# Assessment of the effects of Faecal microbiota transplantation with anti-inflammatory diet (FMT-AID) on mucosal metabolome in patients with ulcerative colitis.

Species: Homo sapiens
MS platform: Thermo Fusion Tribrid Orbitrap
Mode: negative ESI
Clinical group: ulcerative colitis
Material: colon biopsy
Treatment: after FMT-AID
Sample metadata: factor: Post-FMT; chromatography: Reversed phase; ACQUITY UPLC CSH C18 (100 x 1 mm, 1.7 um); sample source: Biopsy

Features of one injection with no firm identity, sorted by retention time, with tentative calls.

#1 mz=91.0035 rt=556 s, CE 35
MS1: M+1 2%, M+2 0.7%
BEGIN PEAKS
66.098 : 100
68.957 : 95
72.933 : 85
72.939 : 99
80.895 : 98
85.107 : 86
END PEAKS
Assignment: Reads as inorganic or metal-containing ion.

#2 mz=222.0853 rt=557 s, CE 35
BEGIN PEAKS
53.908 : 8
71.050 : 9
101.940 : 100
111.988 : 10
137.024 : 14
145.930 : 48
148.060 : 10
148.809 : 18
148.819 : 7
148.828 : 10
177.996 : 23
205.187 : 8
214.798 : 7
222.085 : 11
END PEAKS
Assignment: Tentative composition C12H13O4-. The selected precursor is its M+1 isotope peak. The spectrum may be mixed.

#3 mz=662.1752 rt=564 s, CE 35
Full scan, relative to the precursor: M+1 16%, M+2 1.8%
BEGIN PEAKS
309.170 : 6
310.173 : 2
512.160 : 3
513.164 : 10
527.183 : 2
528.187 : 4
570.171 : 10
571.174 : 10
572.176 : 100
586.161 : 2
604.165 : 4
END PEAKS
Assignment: Formula candidates: C38H27F3N3O3S- 0.23.

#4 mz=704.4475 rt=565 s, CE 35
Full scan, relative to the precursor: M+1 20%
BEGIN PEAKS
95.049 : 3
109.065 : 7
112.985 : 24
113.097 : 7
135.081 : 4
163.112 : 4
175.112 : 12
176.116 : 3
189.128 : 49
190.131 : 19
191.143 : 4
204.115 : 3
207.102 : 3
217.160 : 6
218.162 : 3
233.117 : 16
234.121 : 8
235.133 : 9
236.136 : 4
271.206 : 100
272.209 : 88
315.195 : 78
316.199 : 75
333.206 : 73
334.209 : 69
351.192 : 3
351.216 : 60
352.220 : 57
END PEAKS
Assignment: Ion formula C40H63O10-; adduct and structure open. The selected precursor is its M+1 isotope peak.

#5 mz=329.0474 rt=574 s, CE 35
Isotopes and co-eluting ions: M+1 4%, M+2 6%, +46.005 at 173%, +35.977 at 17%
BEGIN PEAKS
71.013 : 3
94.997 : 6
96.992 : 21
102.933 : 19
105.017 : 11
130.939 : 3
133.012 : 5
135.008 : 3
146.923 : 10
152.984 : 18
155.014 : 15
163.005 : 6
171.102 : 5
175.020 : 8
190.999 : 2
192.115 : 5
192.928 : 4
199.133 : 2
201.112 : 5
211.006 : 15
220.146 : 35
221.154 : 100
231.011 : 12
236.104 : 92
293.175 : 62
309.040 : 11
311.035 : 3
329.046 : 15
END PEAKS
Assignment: Mass differences fit HF to 309.040.

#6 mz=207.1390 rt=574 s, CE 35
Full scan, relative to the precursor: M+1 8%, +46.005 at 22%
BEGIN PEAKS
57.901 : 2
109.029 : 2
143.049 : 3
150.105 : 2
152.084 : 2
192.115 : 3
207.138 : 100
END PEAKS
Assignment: Tentative composition C13H19O2-. This scan alone may not settle the call.

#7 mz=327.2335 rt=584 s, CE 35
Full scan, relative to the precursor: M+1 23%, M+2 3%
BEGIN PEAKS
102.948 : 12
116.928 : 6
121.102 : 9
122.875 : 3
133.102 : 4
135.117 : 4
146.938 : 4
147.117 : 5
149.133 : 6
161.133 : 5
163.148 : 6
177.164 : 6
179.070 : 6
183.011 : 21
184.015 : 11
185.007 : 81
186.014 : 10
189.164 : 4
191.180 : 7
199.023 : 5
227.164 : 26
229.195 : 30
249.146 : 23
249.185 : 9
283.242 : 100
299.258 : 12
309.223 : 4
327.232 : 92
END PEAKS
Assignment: [M-H]- of FA 22:6, C22H32O2.

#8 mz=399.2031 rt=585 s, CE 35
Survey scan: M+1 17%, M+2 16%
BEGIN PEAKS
71.013 : 12 "C3H3O2-"
71.033 : 10
73.029 : 9 "C3H5O2-"
78.064 : 9
89.024 : 10 "C3H5O3-"
97.065 : 9 "C6H9O-"
100.933 : 14
101.024 : 30 "C4H5O3-"
101.060 : 15 "C5H9O2-"
104.928 : 16
113.060 : 21 "C6H9O2-"
127.076 : 16 "C7H11O2-"
139.076 : 14 "C8H11O2-"
143.071 : 14 "C7H11O3-"
205.107 : 100 "C9H17O5-"
207.099 : 14
303.232 : 89
321.104 : 11
331.248 : 48
339.199 : 12
347.653 : 9
353.196 : 100 "C19H29O6-"
353.229 : 35
END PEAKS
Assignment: Tentative composition C20H31O8-.

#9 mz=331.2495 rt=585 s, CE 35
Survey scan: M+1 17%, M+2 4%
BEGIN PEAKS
104.929 : 16
143.107 : 2 "C8H15O2-"
148.918 : 6
185.117 : 15 "C10H17O3-"
215.128 : 15 "C11H19O4-"
273.023 : 3
298.896 : 2
313.237 : 10 "C18H33O4-"
331.248 : 100 "precursor"
END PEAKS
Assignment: Likely formula C18H36O5 ([M-H]-, ion C18H35O5-). Class: Fatty Acyls.
Possible structures for C18H36O5 [M-H]- (probability): 10,11,12-trihydroxyoctadecanoic acid, CCCCCCC(O)C(O)C(O)CCCCCCCCC(=O)O, p=0.21 | 9,11,12-trihydroxyoctadecanoic acid, CCCCCCC(O)C(O)CC(O)CCCCCCCC(=O)O, p=0.07 | O=C(O)CCCCCCCCC(O)C(O)CCCCCCCO (in silico), p=0.06 | something else, p=0.66

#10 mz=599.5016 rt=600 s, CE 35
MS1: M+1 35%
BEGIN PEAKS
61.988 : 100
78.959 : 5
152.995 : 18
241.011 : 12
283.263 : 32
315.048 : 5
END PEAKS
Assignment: Formula candidates: C34H67N2O6- 0.62.

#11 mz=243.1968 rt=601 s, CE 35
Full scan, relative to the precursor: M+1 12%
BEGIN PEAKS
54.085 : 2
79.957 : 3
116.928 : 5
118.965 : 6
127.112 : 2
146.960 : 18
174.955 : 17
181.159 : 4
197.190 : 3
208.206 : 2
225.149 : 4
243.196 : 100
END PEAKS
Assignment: Reads as inorganic or metal-containing ion.

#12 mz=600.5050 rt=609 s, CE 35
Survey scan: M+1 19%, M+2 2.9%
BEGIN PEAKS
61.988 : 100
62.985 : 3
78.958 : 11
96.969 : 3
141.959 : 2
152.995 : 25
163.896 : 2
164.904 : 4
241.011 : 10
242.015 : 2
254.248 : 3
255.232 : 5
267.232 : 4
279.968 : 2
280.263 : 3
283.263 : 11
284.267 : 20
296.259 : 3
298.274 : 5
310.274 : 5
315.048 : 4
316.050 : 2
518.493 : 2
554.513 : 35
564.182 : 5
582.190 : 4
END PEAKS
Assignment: Formula candidates: C35H70NO4S- 0.09.

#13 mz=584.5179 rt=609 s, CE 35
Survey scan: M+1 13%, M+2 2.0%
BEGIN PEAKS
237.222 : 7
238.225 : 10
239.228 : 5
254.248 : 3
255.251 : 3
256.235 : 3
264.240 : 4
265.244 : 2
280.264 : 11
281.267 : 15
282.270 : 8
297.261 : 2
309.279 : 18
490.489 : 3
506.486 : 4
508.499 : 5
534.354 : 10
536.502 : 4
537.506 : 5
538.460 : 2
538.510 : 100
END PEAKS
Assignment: Ion formula C35H68NO5-; adduct and structure open. The selected precursor is its M+2 isotope peak.

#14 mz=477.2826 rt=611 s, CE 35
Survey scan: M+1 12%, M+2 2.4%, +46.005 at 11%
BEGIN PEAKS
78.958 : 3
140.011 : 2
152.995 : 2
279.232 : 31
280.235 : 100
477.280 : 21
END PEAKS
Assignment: Ion formula C23H43NO7P-; adduct and structure open. The selected precursor is its M+1 isotope peak.

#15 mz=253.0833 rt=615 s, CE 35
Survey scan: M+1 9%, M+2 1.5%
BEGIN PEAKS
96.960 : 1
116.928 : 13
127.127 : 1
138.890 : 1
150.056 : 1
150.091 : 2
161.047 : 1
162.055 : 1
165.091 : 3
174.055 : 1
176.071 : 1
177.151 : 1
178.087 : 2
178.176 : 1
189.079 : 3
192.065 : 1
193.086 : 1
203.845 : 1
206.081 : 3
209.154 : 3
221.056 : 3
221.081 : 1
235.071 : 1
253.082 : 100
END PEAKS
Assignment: Likely formula C11H14N2O5 ([M-H]-, ion C11H13N2O5-).

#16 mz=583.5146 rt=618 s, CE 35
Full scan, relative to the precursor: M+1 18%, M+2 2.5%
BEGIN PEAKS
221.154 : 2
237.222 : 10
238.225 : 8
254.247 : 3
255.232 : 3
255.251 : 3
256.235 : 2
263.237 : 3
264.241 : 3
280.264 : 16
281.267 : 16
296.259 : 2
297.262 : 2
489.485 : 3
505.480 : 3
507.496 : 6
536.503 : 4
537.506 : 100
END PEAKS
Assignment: Ion formula C35H68NO5-; adduct and structure open. The selected precursor is its M+1 isotope peak.

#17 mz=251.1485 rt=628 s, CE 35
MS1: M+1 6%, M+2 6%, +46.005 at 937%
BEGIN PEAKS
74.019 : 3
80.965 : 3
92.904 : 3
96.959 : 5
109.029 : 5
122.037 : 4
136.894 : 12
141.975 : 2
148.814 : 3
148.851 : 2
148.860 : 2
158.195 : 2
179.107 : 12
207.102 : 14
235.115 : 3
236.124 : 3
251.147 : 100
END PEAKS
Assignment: Ion formula C14H20NO3-; adduct and structure open. The selected precursor is its M+1 isotope peak.

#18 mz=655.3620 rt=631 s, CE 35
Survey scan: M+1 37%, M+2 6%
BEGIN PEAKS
86.024 : 4
89.024 : 9 "C3H5O3-"
91.022 : 2
100.933 : 9
101.933 : 3
116.928 : 15
117.019 : 8 "C4H5O4-"
117.928 : 4
130.943 : 3
139.051 : 3
148.809 : 3
165.091 : 6 "C10H13O2-"
175.112 : 5 "C12H15O-"
177.092 : 11 "C11H13O2-"
191.107 : 3
193.123 : 17 "C12H17O2-"
199.072 : 3
205.159 : 6 "C14H21O-"
233.191 : 3
237.112 : 100 "C13H17O4-"
237.132 : 2
277.180 : 36 "C17H25O3-"
306.133 : 18 "C16H20NO5-"
308.149 : 4
352.139 : 2
377.170 : 45 "C19H25N2O6-"
395.181 : 51 "C19H27N2O7-"
655.357 : 93 "precursor"
END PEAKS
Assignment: Likely formula C36H52N2O9 ([M-H]-, ion C36H51N2O9-). Class: Carboxylic acids and derivatives.

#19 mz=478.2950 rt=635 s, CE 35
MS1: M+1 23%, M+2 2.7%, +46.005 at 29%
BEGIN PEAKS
214.048 : 2
281.248 : 100 "C18H33O2-"
478.292 : 16 "precursor"
END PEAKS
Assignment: Tentatively the lipid LPE 18:1 (C23H46NO7P, [M-H]-).
